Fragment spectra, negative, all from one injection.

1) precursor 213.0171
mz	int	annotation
59.013	108	C2H3O2- (loss of C4H7ClO4)
78.908	92
78.959	94	CClO2- (loss of C5H10O4)
88.901	129
92.928	618
99.008	117	C4H3O3- (loss of C2H7ClO3)
119.951	69
125.873	82
129.019	1000	C5H5O4- (loss of CH5ClO2)
136.159	73
158.174	144
175.984	77
177.040	109	C6H9O6- (loss of HCl)
Result: Best ion formula, uncertain: C6H10ClO6-. (p = 0.57).
Candidates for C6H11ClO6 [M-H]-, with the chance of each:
- 1-chloro-1,3,4,5,6-pentahydroxyhexan-2-one, O=C(C(O)Cl)C(O)C(O)C(O)CO, p=0.08
- 2,3,4,5,6-pentahydroxyhexanoyl chloride, O=C(Cl)C(O)C(O)C(O)C(O)CO, p=0.06
- 2-chloro-2,3,4,5,6-pentahydroxyhexanal, O=CC(O)(Cl)C(O)C(O)C(O)CO, p=0.05
- something else, p=0.81

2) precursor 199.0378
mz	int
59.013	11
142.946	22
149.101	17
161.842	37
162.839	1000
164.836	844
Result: Likely inorganic or metal-containing ion. (p = 0.80).

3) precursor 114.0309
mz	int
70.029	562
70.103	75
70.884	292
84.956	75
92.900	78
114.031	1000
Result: Likely formula C3H5N3O2 ([M-H]-, ion C3H4N3O2-).

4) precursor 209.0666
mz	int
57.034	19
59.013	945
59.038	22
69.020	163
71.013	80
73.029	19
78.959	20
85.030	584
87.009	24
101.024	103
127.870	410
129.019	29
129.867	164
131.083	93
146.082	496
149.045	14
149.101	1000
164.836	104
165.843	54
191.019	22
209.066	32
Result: Likely formula C6H12O5 ([M+HCOO]-, ion C7H13O7-). Some main peaks are unassigned, so the spectrum may be mixed.

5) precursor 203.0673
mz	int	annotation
74.024	727	C2H4NO2- (loss of C5H7NO3)
82.030	78	C4H4NO- (loss of C3H7NO4)
84.045	73	C4H6NO- (loss of C3H5NO4)
85.041	111	C3H5N2O- (loss of C4H6O4)
88.040	38
102.056	43	C4H8NO2- (loss of C3H3NO3)
113.035	60	C4H5N2O2- (loss of C3H6O3)
115.087	52	C5H11N2O- (loss of C2O4)
128.035	1000	C5H6NO3- (loss of C2H5NO2)
141.067	787	C6H9N2O2- (loss of CH2O3)
159.078	38
185.057	564	C7H9N2O4- (loss of H2O)
203.067	50	precursor
Result: Best ion formula, uncertain: C7H11N2O5-. This spectrum alone may not be enough to confirm it. (p = 0.77).

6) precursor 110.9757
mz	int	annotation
79.957	266
80.965	46	HO3S- (loss of CH2O)
95.952	71
110.976	1000	precursor
Result: [M-H]- of CH4O4S, probably Methyl bisulfate, COS(=O)(=O)O. Likely class: Organic sulfuric acids and derivatives. (p = 0.81).
Candidates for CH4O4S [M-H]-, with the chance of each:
- Methyl bisulfate, COS(=O)(=O)O, p=0.81
- something else, p=0.19

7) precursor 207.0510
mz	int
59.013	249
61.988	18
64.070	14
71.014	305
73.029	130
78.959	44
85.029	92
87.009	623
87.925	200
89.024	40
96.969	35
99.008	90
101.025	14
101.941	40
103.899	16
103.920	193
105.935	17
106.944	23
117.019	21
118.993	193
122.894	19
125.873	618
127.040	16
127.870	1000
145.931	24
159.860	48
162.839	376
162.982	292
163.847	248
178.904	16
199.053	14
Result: Likely formula C7H12O7 ([M-H]-, ion C7H11O7-). Some main peaks are unassigned, so the spectrum may be mixed.

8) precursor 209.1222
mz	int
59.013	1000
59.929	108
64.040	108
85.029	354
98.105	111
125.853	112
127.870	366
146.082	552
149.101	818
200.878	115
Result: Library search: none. No confident formula. Mass differences fit C2H4O2 to 149.101.

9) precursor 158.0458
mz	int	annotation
57.034	654	C3H5O- (loss of C3H3NO3)
68.050	113	C4H6N- (loss of C2H2O4)
72.009	1000	C2H2NO2- (loss of C4H6O2)
85.029	143	C4H5O2- (loss of C2H3NO2)
86.993	122
94.020	105
102.989	552
113.941	140
114.056	675	C5H8NO2- (loss of CO2)
115.076	469
127.870	417
129.019	148	C5H5O4- (loss of CH3N)
130.984	823
158.046	611	precursor
Result: Likely formula C6H9NO4 ([M-H]-, ion C6H8NO4-). (p = 0.90).
Candidates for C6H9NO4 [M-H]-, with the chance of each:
- CCG-IV, NC(C(=O)O)C1CC1C(=O)O, p=0.13
- something else, p=0.87

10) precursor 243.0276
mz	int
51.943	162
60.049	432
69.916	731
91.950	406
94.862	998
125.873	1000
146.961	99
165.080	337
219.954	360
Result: Likely inorganic or metal-containing ion. (p = 0.65).

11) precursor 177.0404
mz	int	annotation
57.034	210	C3H5O- (loss of C3H4O5)
59.013	257	C2H3O2- (loss of C4H6O4)
69.930	16
70.954	27
71.013	628	C3H3O2- (loss of C3H6O4)
71.876	15
73.029	14
75.008	155	C2H3O3- (loss of C4H6O3)
78.919	13
78.959	1000
85.029	285	C4H5O2- (loss of C2H4O4)
87.009	521	C3H3O3- (loss of C3H6O3)
89.024	40
99.009	760	C4H3O3- (loss of C2H6O3)
101.024	21
119.035	342	C4H7O4- (loss of C2H2O2)
129.019	363	C5H5O4- (loss of CH4O2)
141.868	33
158.925	227
177.040	76	precursor
Result: The ion is C6H9O6-. (p = 1.00).

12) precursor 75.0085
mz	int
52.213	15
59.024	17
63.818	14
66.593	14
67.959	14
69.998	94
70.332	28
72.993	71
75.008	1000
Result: Best ion formula, uncertain: C2H3O3-.

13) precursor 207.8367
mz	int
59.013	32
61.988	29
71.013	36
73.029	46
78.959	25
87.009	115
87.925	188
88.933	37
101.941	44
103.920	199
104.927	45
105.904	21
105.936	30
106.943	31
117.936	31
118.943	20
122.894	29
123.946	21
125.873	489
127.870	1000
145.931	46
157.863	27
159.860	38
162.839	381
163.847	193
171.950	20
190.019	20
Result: Likely inorganic or metal-containing ion. (p = 0.80).

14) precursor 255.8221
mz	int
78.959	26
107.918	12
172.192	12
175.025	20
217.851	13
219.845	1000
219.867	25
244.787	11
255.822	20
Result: Likely inorganic or metal-containing ion. (p = 0.80).

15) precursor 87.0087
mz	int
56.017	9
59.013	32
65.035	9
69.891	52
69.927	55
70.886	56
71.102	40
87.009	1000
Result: Likely formula C3H4O3 ([M-H]-, ion C3H3O3-).
